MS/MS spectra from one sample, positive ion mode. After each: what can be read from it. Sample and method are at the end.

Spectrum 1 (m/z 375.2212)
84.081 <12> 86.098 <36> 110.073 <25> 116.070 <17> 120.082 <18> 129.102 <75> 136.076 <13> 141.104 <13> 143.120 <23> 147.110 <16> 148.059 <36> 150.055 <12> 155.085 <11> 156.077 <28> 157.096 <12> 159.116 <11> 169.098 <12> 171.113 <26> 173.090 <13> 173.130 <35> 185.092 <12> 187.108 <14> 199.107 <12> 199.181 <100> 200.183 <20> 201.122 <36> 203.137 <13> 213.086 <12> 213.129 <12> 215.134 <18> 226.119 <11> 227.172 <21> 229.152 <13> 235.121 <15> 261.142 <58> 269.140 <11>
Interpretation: Low-mass fragments fit 155.085 C12H11+, 136.076 C8H10NO+, 129.102 C6H13N2O+, 116.070 C5H10NO2+, 84.081 C5H10N+. Eluted at 160 s.

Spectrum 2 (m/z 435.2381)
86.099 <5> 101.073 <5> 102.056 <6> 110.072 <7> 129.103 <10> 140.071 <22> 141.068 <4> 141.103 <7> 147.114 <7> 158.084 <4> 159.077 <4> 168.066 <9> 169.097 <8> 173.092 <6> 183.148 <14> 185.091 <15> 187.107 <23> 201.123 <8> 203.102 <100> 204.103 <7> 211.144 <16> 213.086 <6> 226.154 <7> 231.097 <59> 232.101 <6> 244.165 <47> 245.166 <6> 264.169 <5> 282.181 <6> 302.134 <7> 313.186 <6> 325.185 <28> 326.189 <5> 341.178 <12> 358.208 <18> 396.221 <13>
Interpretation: Reads as magnesium adduct ion (MgC15H38N3O8Na+). Estimated probability 0.59. Eluted at 161 s.

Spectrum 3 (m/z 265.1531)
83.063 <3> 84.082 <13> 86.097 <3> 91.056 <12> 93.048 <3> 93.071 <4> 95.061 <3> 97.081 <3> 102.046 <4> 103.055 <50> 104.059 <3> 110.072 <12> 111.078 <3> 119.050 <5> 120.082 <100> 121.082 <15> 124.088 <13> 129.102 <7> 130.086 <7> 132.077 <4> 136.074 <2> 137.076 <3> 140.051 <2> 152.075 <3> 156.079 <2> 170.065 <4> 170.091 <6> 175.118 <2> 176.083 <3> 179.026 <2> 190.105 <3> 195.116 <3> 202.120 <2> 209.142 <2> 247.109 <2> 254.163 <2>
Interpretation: Ion formula C14H21N2O3+; adduct and structure open. This scan alone may not settle the call. Eluted at 161 s.

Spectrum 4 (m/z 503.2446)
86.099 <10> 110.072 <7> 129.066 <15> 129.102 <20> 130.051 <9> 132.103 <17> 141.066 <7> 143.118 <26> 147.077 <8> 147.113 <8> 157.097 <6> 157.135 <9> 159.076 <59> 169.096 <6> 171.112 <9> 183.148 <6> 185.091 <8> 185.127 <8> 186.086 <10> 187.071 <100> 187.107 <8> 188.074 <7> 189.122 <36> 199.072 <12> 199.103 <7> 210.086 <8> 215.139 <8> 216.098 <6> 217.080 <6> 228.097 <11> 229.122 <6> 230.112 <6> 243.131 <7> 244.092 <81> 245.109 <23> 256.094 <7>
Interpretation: Low-mass fragments fit 159.076 C6H11N2O3+, 157.097 C7H13N2O2+, 147.113 C6H15N2O2+, 143.118 C7H15N2O+, 129.102 C6H13N2O+. Eluted at 161 s.

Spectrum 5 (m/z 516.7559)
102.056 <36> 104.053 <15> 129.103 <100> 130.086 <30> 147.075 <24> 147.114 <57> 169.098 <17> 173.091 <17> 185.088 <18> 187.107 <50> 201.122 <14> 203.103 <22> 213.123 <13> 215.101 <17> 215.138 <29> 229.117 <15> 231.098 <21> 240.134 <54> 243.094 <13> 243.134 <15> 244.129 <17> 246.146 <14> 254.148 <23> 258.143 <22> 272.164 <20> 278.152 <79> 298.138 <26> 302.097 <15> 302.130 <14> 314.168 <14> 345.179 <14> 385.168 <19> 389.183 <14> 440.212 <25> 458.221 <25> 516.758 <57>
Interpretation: Low-mass fragments fit 130.086 C6H12NO2+, 129.103 C6H13N2O+, 102.056 C4H8NO2+. Eluted at 162 s.

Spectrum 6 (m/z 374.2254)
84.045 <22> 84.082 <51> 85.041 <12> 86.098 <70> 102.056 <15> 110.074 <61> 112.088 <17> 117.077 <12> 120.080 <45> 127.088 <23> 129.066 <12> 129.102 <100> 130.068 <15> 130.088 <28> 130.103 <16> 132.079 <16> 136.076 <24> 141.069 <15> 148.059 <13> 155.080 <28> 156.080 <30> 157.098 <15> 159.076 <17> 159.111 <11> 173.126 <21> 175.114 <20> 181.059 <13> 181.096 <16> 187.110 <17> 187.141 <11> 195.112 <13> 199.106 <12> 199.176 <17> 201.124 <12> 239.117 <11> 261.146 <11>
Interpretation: Low-mass fragments fit 159.076 C6H11N2O3+, 141.069 C11H9+, 136.076 C8H10NO+, 129.102 C6H13N2O+, 120.080 C8H10N+. Possible markers: 136.076 (tyrosine immonium), 120.080 (phenylalanine immonium). Eluted at 162 s.

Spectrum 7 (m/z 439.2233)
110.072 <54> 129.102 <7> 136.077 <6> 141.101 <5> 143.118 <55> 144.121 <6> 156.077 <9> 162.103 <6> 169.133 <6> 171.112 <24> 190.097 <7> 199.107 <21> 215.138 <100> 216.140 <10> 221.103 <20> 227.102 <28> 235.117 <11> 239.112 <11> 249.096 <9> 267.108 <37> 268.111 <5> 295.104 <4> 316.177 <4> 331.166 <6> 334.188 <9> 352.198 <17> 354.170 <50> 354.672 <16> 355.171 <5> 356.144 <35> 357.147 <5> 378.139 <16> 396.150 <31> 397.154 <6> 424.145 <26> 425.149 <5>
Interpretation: Low-mass fragments fit 156.077 C6H10N3O2+, 143.118 C7H15N2O+, 129.102 C6H13N2O+. Eluted at 162 s.

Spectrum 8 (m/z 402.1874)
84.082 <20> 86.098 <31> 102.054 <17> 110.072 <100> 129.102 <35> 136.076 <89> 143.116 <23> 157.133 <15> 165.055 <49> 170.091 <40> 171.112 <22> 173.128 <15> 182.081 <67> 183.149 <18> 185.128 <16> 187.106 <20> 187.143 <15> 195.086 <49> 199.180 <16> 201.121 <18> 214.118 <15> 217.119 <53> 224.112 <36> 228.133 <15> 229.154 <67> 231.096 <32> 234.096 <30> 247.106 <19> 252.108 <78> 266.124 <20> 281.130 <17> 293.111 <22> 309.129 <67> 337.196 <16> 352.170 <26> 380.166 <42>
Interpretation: Low-mass fragments fit 170.091 C7H12N3O2+, 136.076 C8H10NO+, 129.102 C6H13N2O+, 102.054 C4H8NO2+. Possible markers: 136.076 (tyrosine immonium). Eluted at 163 s.

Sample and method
Organism or sample type: Mus musculus
Acquired on: maXis 4G
Preparation in this study: Samples extracted with methanol-water (7:3) with sulfadimethoxine internal standard; reverse phase C18 LC-MS on a maXis qTOF, positive electrospray.
Extract: methanol-water (7:3)
Material: duodenum
Treatment: glycocholic acid gavage
Study: Bile acids gavage experiment
Keywords: bile acids, mice
